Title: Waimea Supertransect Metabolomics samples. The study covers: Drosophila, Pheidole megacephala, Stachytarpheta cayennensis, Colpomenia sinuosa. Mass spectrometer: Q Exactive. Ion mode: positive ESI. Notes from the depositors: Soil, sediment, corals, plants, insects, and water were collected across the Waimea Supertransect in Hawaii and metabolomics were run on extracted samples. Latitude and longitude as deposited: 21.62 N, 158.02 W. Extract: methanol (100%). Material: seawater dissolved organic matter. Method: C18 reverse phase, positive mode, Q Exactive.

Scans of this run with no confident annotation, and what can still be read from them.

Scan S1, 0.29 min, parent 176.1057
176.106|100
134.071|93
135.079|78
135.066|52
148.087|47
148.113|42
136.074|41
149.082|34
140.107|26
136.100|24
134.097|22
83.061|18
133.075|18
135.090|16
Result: Mass differences fit C2H2O to 134.097. Fragments with one fitting formula: 149.082 C6H13O4+, 148.087 C8H10N3+, 134.097 C9H12N+, 134.071 C7H8N3+. No confident formula. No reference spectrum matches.

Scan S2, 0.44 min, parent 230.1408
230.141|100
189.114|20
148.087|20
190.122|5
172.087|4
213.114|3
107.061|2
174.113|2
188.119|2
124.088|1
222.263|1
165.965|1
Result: Ion formula probably C12H16N5+. Estimated probability 0.70.
Annotated peaks: m/z 230.141 C12H16N5+ (precursor); m/z 213.114 C12H13N4+ (NH3 lost); m/z 190.122 C10H14N4+•; m/z 189.114 C10H13N4+ (C2H3N lost); m/z 188.119 C11H14N3+ (CH2N2 lost); m/z 172.087 C10H10N3+ (C2H6N2 lost); m/z 148.087 C8H10N3+ (C4H6N2 lost); m/z 124.088 C6H10N3+; m/z 107.061 C6H7N2+

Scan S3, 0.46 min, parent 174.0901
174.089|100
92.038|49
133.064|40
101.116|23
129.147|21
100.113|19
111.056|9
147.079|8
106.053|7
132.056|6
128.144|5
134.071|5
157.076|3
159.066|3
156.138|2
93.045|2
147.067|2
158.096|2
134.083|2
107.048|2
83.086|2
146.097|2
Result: Fragments with one fitting formula: 132.056 C7H6N3+. No confident formula. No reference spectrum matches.

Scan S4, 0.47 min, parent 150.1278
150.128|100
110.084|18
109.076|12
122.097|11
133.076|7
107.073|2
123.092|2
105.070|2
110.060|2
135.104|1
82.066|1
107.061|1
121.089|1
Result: Composition C10H16N+; not identified further.

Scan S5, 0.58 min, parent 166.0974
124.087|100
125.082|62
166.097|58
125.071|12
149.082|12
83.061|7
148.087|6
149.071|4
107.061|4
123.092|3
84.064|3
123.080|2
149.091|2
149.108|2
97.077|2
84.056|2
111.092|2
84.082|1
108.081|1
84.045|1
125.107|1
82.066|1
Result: C8H12N3O+; most likely C8H11N3O as [M+H]+. No structure assigned. Estimated probability 0.88.
Ranked candidates for C8H11N3O [M+H]+: N-(2,5-dimethylpyrimidin-4-yl)acetamide, CC(=O)Nc1nc(C)ncc1C (in silico) (9%); CC(=O)Nc1cnc(C)nc1C (in silico) (4%); CC(=O)Nc1nc(C)cnc1C (in silico) (4%); none of these (83%)
Annotated peaks: m/z 166.097 C8H12N3O+ (precursor); m/z 149.071 C8H9N2O+ (NH3 lost); m/z 148.087 C8H10N3+ (H2O lost); m/z 125.071 C6H9N2O+ (C2H3N lost); m/z 124.087 C6H10N3+ (C2H2O lost); m/z 83.061 C4H7N2+ (C4H5NO lost)

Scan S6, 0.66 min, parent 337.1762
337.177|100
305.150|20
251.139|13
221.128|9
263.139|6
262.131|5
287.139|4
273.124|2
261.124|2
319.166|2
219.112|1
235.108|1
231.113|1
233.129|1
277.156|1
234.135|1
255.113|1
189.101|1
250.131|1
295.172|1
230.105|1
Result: Composition C17H25N2O5+; not identified further.

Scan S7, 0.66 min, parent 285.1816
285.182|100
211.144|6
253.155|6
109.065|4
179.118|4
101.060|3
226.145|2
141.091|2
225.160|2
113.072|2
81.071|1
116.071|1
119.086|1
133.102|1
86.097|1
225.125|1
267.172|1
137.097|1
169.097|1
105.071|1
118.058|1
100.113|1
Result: Mass differences fit H2O to 267.172. Fragments with one fitting formula: 137.097 C9H13O+, 133.102 C10H13+, 119.086 C9H11+, 116.071 C5H10NO2+, 113.072 C5H9N2O+, 109.065 C7H9O+, 105.071 C8H9+, 101.060 C5H9O2+, 100.113 C6H14N+, 86.097 C5H12N+, 81.071 C6H9+. Commonly read as 86.097 (leucine or isoleucine immonium), though other structures fit. No confident formula. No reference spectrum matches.

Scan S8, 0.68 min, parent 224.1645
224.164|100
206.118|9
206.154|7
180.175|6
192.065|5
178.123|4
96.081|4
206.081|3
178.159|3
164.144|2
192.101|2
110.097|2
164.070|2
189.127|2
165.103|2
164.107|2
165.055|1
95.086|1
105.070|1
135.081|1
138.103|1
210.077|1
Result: Mass differences fit H2O to 206.154, CO2 to 180.175, CH2O2 to 178.159, C2H6O to 178.123. Fragments with one fitting formula: 164.144 C11H18N+, 135.081 C9H11O+, 110.097 C7H12N+, 105.070 C8H9+, 96.081 C6H10N+, 95.086 C7H11+. No confident formula. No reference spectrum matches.

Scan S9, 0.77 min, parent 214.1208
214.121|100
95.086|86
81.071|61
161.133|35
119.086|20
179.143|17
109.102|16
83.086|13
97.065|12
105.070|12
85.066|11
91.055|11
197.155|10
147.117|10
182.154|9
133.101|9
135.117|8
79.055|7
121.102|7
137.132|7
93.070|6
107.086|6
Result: Ion formula probably C12H17NNaO+. Estimated probability 0.59.
Annotated peaks: m/z 214.121 C12H17NNaO+ (precursor); m/z 161.133 C12H17+ (NNaO lost); m/z 147.117 C11H15+ (CH2NNaO lost); m/z 137.132 C10H17+ (C2NNaO lost); m/z 135.117 C10H15+ (C2H2NNaO lost); m/z 133.101 C10H13+ (C2H4NNaO lost); m/z 121.102 C9H13+ (C3H4NNaO lost); m/z 119.086 C9H11+ (C3H6NNaO lost); m/z 109.102 C8H13+; m/z 107.086 C8H11+; m/z 105.070 C8H9+; m/z 97.065 C6H9O+; m/z 95.086 C7H11+; m/z 93.070 C7H9+; m/z 91.055 C7H7+; m/z 85.066 C5H9O+; m/z 83.086 C6H11+; m/z 81.071 C6H9+; m/z 79.055 C6H7+

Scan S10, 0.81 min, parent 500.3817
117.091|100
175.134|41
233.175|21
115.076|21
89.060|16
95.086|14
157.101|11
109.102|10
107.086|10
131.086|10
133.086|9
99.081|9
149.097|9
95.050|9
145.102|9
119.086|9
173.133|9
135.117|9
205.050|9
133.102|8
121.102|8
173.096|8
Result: Fragments with one fitting formula: 173.133 C13H17+, 149.097 C10H13O+, 145.102 C11H13+, 135.117 C10H15+, 133.102 C10H13+, 133.086 C6H13O3+, 131.086 C10H11+, 121.102 C9H13+, 119.086 C9H11+, 117.091 C6H13O2+, 115.076 C6H11O2+, 109.102 C8H13+, 107.086 C8H11+, 99.081 C6H11O+, 95.086 C7H11+, 95.050 C6H7O+, 89.060 C4H9O2+. Commonly read as 89.060 (polyethylene glycol unit), though other structures fit. No confident formula. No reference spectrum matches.

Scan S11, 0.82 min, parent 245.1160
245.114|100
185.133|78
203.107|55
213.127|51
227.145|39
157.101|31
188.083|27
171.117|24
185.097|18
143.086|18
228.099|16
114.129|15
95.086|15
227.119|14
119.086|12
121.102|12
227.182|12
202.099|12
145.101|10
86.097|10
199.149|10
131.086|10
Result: Mass differences fit C2H2O to 203.107, C2H2O3 to 171.117. Fragments with one fitting formula: 145.101 C11H13+, 131.086 C10H11+, 121.102 C9H13+, 119.086 C9H11+, 114.129 C7H16N+, 95.086 C7H11+, 86.097 C5H12N+. No confident formula. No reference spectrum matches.

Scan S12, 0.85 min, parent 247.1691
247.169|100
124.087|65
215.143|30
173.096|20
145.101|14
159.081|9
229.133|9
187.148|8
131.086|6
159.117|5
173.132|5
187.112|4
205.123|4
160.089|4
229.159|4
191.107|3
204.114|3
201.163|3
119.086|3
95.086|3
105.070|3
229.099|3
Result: Possibly a dimer of the ion at 124.087. Mass differences fit CH4O to 215.143, C2H4O2 to 187.148. Fragments with one fitting formula: 159.117 C12H15+, 145.101 C11H13+, 131.086 C10H11+. No confident formula. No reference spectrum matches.

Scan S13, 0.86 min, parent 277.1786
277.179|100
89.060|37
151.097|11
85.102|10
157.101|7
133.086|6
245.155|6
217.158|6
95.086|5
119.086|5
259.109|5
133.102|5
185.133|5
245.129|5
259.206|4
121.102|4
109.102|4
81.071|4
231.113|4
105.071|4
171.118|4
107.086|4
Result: Mass differences fit C2H4O2 to 217.158. Fragments with one fitting formula: 171.118 C13H15+, 133.102 C10H13+, 121.102 C9H13+, 119.086 C9H11+, 109.102 C8H13+, 107.086 C8H11+, 105.071 C8H9+, 95.086 C7H11+, 89.060 C4H9O2+, 85.102 C6H13+, 81.071 C6H9+. Commonly read as 89.060 (polyethylene glycol unit), though other structures fit. No confident formula. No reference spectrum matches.

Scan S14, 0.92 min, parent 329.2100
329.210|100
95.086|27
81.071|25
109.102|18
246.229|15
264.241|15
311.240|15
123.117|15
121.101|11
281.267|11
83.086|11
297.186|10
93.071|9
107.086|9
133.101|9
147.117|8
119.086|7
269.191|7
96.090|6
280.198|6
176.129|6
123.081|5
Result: Mass differences fit CH4O to 297.186, C2H4O2 to 269.191. Fragments with one fitting formula: 147.117 C11H15+, 133.101 C10H13+, 123.117 C9H15+, 121.101 C9H13+, 119.086 C9H11+, 109.102 C8H13+, 107.086 C8H11+, 95.086 C7H11+, 93.071 C7H9+, 83.086 C6H11+, 81.071 C6H9+. Tentative formulas, best first: C21H29O3+ 0.22. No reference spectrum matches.

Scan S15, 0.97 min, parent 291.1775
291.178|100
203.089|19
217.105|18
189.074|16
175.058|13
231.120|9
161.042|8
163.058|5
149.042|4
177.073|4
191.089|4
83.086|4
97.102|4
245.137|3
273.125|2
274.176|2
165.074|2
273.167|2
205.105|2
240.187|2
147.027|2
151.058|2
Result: Ion formula probably C18H27OS+. Estimated probability 0.90.
Annotated peaks: m/z 291.178 C18H27OS+ (precursor); m/z 274.176 C18H26S+•; m/z 245.137 C16H21S+ (C2H6O lost); m/z 231.120 C15H19S+ (C3H8O lost); m/z 217.105 C14H17S+ (C4H10O lost); m/z 205.105 C13H17S+ (C5H10O lost); m/z 203.089 C13H15S+ (C5H12O lost); m/z 191.089 C12H15S+; m/z 189.074 C12H13S+; m/z 177.073 C11H13S+; m/z 175.058 C11H11S+; m/z 165.074 C10H13S+; m/z 163.058 C10H11S+; m/z 161.042 C10H9S+; m/z 151.058 C9H11S+; m/z 149.042 C9H9S+; m/z 147.027 C9H7S+; m/z 97.102 C7H13+; m/z 83.086 C6H11+

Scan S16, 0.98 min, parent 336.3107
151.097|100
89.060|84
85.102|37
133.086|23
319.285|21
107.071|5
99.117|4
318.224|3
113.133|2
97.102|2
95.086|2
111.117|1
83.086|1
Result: [M+NH4]+ of C18H38O4; probably Triethylene Glycol Monododecyl Ether, CCCCCCCCCCCCOCCOCCOCCO or a near isomer. Estimated probability 0.72.
Ranked candidates for C18H38O4 [M+NH4]+: Triethylene Glycol Monododecyl Ether, CCCCCCCCCCCCOCCOCCOCCO (72%); 2-[2-[2-(10-methylundecoxy)ethoxy]ethoxy]ethanol, CC(C)CCCCCCCCCOCCOCCOCCO (6%); 2-[2-[2-(3-methylundecoxy)ethoxy]ethoxy]ethanol, CCCCCCCCC(C)CCOCCOCCOCCO (5%); 2-[2-[2-(9-methylundecoxy)ethoxy]ethoxy]ethanol, CCC(C)CCCCCCCCOCCOCCOCCO (4%); 2-[2-[2-(5-methylundecoxy)ethoxy]ethoxy]ethanol, CCCCCCC(C)CCCCOCCOCCOCCO (3%); none of these (10%)
Annotated peaks: m/z 319.285 C18H39O4+ (NH3 lost); m/z 151.097 C6H15O4+; m/z 107.071 C4H11O3+; m/z 85.102 C6H13+

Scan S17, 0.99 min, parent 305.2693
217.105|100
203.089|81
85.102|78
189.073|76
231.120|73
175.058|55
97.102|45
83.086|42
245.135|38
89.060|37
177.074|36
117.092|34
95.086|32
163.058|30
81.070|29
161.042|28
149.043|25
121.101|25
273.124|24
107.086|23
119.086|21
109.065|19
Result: C17H37O4+; most likely C17H36O4 as [M+H]+. No structure assigned.

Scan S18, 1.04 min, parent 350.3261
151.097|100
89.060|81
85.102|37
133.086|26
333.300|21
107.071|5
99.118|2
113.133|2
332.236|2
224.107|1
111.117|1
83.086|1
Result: [M+NH4]+ of C19H40O4; a weak lead is 2-[2-(2-tridecoxyethoxy)ethoxy]ethanol, CCCCCCCCCCCCCOCCOCCOCCO or something close to it. Likely class: Organooxygen compounds. Estimated probability 0.57.
Ranked candidates for C19H40O4 [M+NH4]+: 2-[2-(2-tridecoxyethoxy)ethoxy]ethanol, CCCCCCCCCCCCCOCCOCCOCCO (57%); none of these (43%)
Annotated peaks: m/z 333.300 C19H41O4+ (NH3 lost); m/z 151.097 C6H15O4+; m/z 107.071 C4H11O3+; m/z 85.102 C6H13+

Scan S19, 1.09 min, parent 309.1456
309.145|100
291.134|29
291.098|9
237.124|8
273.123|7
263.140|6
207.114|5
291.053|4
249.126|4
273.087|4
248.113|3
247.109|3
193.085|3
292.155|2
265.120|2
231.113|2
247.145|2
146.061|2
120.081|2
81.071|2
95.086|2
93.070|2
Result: Ion formula probably C15H21N2O5+. This scan alone may not settle the call. Estimated probability 0.57.
Annotated peaks: m/z 309.145 C15H21N2O5+ (precursor); m/z 291.134 C15H19N2O4+ (H2O lost); m/z 265.120 C13H17N2O4+ (C2H4O lost); m/z 263.140 C14H19N2O3+ (CH2O2 lost); m/z 247.145 C14H19N2O2+ (CH2O3 lost); m/z 247.109 C13H15N2O3+ (C2H6O2 lost); m/z 237.124 C12H17N2O3+ (C3H4O2 lost); m/z 207.114 C11H15N2O2+; m/z 146.061 C9H8NO+; m/z 120.081 C8H10N+; m/z 95.086 C7H11+; m/z 93.070 C7H9+; m/z 81.071 C6H9+

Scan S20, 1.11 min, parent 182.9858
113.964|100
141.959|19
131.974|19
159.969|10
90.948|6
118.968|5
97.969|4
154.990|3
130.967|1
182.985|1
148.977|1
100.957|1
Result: Reads as inorganic or metal-containing ion. Estimated probability 0.80.

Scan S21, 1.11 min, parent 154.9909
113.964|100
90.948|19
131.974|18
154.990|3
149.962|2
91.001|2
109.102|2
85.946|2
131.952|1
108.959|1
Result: Reads as inorganic or metal-containing ion. Estimated probability 0.80.

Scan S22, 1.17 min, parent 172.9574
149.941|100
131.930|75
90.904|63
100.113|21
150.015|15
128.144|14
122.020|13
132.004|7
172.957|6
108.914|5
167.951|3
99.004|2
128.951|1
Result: Reads as inorganic or metal-containing ion. Estimated probability 0.80.
